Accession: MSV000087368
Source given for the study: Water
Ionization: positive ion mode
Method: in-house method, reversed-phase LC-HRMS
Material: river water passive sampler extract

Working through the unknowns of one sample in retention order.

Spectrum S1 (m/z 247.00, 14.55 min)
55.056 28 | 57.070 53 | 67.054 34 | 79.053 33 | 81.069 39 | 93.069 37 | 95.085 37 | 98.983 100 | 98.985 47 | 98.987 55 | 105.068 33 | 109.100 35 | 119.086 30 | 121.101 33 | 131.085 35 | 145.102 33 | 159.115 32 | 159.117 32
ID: No formula scored well. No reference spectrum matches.

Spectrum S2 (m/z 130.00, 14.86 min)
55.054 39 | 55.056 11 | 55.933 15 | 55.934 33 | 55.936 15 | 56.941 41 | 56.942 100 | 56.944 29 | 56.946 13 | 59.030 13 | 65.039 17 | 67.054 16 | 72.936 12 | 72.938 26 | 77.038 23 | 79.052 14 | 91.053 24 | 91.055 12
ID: No formula scored well. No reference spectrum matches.

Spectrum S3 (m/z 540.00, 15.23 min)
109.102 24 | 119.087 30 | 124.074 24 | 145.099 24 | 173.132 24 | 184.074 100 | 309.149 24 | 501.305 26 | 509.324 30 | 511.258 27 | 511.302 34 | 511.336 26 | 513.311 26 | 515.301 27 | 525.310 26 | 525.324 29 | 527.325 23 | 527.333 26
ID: Low-mass fragments fit 173.132 C13H17+. No formula scored well. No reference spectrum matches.

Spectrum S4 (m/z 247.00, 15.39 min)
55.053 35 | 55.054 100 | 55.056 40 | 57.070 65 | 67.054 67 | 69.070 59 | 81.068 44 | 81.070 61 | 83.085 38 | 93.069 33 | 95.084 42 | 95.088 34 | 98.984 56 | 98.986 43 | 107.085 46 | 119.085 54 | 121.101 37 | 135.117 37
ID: Low-mass fragments fit 55.054 C4H7+. No formula scored well. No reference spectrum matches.

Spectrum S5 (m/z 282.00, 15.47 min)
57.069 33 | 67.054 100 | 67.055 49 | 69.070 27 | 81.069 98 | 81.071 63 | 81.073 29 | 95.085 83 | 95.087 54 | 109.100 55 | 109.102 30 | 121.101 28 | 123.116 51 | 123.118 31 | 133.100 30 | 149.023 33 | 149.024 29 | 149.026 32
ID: Low-mass fragments fit 69.070 C5H9+, 57.069 C4H9+. No formula scored well. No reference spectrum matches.

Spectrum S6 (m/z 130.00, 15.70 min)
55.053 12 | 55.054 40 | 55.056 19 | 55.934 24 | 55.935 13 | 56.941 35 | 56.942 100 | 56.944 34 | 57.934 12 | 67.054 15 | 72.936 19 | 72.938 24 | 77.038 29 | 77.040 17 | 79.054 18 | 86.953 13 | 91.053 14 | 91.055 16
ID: No formula scored well. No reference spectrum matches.

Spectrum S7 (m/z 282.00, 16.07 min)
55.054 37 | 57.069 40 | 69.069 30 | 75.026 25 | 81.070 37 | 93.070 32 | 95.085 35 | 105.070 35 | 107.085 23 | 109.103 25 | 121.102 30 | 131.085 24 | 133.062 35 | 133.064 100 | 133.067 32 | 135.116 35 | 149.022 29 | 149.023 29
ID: Low-mass fragments fit 81.070 C6H9+, 57.069 C4H9+, 55.054 C4H7+. No formula scored well. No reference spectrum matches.

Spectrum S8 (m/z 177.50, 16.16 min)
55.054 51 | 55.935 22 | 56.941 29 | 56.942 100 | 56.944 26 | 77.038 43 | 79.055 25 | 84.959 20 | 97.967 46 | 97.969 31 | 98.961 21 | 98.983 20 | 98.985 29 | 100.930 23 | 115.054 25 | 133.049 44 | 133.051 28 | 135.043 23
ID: No formula scored well. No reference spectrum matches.

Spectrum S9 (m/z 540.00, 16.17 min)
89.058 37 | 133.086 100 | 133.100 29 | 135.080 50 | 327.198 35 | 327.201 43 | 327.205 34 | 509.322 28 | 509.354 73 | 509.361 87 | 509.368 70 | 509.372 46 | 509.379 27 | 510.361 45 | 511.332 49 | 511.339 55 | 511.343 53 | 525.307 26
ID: Low-mass fragments fit 135.080 C9H11O+. No formula scored well. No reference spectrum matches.

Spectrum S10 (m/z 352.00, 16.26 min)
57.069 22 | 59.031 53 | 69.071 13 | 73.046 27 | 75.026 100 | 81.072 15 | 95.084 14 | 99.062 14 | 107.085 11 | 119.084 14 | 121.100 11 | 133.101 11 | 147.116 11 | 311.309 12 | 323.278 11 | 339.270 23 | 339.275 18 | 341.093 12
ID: Low-mass fragments fit 107.085 C8H11+, 57.069 C4H9+. No formula scored well. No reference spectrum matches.

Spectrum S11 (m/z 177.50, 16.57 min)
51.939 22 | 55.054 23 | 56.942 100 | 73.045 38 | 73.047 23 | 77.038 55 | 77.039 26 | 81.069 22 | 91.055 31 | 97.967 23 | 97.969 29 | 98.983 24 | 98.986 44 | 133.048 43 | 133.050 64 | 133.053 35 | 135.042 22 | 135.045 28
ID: No formula scored well. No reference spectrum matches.

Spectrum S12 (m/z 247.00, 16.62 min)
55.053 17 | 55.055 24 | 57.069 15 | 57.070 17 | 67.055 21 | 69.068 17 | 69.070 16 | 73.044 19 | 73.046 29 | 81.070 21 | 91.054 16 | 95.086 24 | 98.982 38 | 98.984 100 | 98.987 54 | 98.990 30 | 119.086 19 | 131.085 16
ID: Low-mass fragments fit 91.054 C7H7+, 67.055 C5H7+. No formula scored well. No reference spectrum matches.

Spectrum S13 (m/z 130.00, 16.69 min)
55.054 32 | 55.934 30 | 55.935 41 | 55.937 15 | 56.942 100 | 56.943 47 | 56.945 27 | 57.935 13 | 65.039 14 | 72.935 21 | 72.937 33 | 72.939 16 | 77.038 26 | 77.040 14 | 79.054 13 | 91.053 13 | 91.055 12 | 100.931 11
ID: No formula scored well. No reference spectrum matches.

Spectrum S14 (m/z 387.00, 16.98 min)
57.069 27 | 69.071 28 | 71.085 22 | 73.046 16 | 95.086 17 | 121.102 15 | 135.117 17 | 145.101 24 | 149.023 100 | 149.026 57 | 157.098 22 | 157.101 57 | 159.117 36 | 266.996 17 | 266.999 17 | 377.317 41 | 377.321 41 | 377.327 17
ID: Low-mass fragments fit 135.117 C10H15+, 95.086 C7H11+, 57.069 C4H9+. No formula scored well. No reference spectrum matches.

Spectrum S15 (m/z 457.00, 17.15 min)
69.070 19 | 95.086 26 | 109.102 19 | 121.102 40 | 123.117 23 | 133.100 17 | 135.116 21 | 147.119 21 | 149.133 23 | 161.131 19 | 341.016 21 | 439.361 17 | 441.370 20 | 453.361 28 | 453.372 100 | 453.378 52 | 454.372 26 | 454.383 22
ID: Low-mass fragments fit 149.133 C11H17+, 123.117 C9H15+, 95.086 C7H11+, 69.070 C5H9+. No formula scored well. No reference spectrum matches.

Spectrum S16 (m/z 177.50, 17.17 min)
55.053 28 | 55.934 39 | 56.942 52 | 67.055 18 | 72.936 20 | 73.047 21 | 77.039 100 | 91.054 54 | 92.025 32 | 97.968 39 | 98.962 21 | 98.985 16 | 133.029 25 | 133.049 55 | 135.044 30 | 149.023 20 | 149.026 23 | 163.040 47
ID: No formula scored well. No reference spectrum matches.

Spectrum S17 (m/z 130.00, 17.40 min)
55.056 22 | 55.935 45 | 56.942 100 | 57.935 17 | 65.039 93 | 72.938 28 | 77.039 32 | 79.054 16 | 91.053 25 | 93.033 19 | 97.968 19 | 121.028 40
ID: No formula scored well. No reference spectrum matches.

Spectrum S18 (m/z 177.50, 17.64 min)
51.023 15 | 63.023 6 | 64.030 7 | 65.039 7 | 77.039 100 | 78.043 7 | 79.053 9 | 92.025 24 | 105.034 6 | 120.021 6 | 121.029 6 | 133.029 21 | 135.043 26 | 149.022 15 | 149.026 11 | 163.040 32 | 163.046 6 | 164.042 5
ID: No formula scored well. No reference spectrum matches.

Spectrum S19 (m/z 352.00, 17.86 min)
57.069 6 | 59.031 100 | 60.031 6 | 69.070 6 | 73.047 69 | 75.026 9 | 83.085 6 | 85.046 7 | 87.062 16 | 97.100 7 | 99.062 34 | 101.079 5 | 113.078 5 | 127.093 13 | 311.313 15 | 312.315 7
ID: Low-mass fragments fit 83.085 C6H11+, 69.070 C5H9+, 57.069 C4H9+. No formula scored well. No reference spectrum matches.

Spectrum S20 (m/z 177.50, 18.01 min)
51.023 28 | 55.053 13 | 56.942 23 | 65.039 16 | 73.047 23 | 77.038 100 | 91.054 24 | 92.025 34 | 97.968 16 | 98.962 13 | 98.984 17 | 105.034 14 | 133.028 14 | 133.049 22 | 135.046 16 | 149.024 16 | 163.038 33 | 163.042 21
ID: No formula scored well. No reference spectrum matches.

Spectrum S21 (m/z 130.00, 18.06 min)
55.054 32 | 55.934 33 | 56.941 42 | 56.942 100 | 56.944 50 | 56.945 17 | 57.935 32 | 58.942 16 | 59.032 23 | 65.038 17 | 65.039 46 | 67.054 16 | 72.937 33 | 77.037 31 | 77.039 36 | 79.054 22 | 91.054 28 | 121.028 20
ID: No formula scored well. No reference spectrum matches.

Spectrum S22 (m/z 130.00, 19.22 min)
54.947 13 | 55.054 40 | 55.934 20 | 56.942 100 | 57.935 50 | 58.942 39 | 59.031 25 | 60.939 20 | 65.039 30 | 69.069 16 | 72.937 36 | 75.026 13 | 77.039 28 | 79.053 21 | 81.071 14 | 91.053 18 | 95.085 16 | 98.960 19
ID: No formula scored well. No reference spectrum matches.

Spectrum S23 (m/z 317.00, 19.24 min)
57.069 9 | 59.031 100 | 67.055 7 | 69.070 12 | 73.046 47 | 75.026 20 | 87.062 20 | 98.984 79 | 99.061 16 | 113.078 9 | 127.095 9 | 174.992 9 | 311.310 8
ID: Low-mass fragments fit 69.070 C5H9+, 67.055 C5H7+. No formula scored well. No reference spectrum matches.

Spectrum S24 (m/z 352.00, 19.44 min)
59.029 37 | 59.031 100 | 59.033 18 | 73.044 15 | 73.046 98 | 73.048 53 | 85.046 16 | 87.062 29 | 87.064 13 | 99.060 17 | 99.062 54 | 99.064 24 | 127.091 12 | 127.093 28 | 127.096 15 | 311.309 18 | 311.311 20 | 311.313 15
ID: No formula scored well. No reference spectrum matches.

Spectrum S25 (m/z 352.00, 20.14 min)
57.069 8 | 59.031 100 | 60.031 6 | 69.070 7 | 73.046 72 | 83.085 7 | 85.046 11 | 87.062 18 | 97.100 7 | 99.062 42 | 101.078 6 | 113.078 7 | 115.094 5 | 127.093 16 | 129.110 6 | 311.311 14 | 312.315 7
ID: Low-mass fragments fit 83.085 C6H11+, 69.070 C5H9+, 57.069 C4H9+. No formula scored well. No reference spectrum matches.
